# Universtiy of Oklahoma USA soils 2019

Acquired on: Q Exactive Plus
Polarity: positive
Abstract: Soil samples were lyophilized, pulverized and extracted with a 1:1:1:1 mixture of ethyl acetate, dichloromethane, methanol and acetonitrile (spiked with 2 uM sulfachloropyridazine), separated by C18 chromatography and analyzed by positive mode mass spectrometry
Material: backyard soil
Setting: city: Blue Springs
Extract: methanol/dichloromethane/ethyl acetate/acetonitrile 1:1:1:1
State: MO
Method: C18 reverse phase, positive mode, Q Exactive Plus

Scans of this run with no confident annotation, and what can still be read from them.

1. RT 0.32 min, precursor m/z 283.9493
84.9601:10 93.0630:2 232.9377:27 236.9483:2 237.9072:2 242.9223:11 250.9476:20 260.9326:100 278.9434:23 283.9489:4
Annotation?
Reads as inorganic or metal-containing ion. (p = 0.80)

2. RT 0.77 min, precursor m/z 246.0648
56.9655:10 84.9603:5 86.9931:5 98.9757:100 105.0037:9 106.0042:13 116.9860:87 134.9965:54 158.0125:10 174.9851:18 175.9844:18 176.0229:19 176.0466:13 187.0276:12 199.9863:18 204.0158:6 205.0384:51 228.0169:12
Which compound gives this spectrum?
Candidate ion formulas, none certain: C6H18NO5P2+ (score 0.11, explains 57%). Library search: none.

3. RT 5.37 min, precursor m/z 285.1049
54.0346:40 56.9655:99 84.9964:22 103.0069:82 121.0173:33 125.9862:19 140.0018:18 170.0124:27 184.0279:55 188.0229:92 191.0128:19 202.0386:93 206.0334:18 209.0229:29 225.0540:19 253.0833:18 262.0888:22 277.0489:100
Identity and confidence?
Likely calcium adduct ion: CaC9H25O5S+. (p = 0.54)
